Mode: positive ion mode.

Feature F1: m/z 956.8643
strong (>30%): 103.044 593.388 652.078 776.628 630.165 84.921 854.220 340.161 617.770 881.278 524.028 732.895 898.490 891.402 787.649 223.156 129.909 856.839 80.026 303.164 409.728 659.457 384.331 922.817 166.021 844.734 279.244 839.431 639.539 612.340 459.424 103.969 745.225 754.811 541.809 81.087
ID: Best ion formula, uncertain: C61H114NO6+. Much of the strong signal is not assigned to this ion. Retention time: 40.6 min.

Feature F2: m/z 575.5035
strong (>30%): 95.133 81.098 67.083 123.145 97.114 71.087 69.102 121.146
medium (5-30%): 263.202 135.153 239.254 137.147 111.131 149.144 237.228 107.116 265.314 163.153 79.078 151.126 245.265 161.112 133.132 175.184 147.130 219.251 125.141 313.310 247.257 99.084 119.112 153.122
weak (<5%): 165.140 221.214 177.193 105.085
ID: The ion is C37H67O4+. This scan alone may not settle the call. Retention time: 40.6 min.

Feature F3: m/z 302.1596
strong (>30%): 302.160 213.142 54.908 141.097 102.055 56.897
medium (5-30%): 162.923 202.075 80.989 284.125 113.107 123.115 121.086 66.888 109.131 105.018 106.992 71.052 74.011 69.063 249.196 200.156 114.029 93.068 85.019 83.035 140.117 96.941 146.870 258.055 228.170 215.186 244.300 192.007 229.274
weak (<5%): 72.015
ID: The ion is C14H24NO6+. This scan alone may not settle the call. Much of the strong signal is not assigned to this ion. Retention time: 40.6 min.

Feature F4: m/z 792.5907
strong (>30%): 184.076 [C12H10NO+]
medium (5-30%): 315.293 314.325 651.548 521.482
weak (<5%): 775.337 547.625 252.236 493.397 264.291 124.988 519.391 575.684 733.491 315.756 121.004 71.049 603.521 630.387 519.814 609.577 85.041 283.239 366.187 95.059 493.863 137.174 492.921 236.942 149.172 262.303 563.418 718.453 607.319 83.091 495.702
ID: Probably PC O-38:6, C46H82NO7P, as [M+H]+. (p = 0.74). Retention time: 40.6 min.

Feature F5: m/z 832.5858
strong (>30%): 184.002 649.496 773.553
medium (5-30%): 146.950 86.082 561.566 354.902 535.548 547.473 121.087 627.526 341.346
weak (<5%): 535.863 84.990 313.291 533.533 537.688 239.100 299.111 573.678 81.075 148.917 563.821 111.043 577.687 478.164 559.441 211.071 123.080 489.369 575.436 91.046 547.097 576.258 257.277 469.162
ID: Probably PC 40:7, C48H82NO8P, as [M+H]+. This scan alone may not settle the call. (p = 0.80). Retention time: 40.6 min.

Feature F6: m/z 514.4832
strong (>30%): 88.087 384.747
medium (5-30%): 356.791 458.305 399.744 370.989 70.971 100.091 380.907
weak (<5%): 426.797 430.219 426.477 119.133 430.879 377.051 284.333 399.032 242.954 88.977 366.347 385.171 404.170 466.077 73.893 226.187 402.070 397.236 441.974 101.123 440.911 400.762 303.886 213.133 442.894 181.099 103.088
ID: Best ion formula, uncertain: C31H64NO4+. This scan alone may not settle the call. (p = 0.80). Retention time: 40.6 min.

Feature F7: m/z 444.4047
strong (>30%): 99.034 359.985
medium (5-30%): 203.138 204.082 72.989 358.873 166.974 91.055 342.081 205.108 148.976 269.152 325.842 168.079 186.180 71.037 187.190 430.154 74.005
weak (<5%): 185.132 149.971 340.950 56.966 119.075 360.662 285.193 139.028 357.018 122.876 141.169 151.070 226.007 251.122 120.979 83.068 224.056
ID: Best ion formula, uncertain: C26H54NO4+. Much of the strong signal is not assigned to this ion. Retention time: 40.6 min.

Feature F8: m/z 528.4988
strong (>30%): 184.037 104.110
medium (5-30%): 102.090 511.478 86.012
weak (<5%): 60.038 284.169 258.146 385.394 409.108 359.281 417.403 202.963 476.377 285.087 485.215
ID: Best ion formula, uncertain: C32H66NO4+. This scan alone may not settle the call. Much of the strong signal is not assigned to this ion. Retention time: 40.6 min.

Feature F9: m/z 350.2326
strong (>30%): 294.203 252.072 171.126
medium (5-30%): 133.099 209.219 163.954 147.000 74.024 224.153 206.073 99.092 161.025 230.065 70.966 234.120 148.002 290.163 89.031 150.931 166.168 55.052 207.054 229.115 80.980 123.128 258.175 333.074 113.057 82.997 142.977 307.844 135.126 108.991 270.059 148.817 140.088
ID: Best ion formula, uncertain: C20H32NO4+. Much of the strong signal is not assigned to this ion. Retention time: 40.6 min.

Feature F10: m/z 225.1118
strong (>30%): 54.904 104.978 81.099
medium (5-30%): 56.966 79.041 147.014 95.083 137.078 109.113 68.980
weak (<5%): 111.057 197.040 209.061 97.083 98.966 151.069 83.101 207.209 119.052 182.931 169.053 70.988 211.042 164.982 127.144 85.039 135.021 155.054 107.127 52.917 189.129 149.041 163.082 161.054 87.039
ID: The ion is C12H17O4+. This scan alone may not settle the call. Retention time: 40.6 min.

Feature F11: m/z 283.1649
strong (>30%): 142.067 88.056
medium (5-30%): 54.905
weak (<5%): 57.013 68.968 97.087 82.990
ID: Best ion formula, uncertain: C14H23N2O4+. This scan alone may not settle the call. Much of the strong signal is not assigned to this ion. Retention time: 40.6 min.

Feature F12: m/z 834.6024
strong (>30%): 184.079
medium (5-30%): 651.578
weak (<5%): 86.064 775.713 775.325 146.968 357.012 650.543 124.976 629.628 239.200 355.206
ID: Best ion formula, uncertain: C48H85NO8P+. Much of the strong signal is not assigned to this ion. Retention time: 40.6 min.

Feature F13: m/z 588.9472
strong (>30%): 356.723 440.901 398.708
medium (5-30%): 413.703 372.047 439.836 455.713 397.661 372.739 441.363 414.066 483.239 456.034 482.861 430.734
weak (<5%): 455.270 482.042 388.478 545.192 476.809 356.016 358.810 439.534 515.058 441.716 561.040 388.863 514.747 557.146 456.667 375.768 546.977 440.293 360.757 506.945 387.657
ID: Likely inorganic or metal-containing ion. (p = 0.65). Retention time: 40.6 min.

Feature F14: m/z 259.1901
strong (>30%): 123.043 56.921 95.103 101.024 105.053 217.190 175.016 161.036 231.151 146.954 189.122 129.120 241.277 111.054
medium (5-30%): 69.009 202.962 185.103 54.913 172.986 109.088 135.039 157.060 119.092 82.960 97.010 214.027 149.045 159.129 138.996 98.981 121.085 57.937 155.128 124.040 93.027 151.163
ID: No formula scored well. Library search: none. Retention time: 40.6 min.

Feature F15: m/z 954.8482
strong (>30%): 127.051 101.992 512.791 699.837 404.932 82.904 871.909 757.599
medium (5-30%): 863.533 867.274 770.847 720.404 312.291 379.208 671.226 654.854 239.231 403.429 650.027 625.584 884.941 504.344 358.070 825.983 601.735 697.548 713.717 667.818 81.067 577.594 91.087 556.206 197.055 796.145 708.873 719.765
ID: Best ion formula, uncertain: C61H112NO6+. Much of the strong signal is not assigned to this ion. Retention time: 40.6 min.

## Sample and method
Source: Homo sapiens
Instrument: Orbitrap Eclipse
Study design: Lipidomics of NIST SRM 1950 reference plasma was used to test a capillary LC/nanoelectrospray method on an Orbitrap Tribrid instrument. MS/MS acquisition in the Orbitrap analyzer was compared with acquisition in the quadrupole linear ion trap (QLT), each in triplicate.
Method: MS/MS in quadrupole linear ion trap
Material: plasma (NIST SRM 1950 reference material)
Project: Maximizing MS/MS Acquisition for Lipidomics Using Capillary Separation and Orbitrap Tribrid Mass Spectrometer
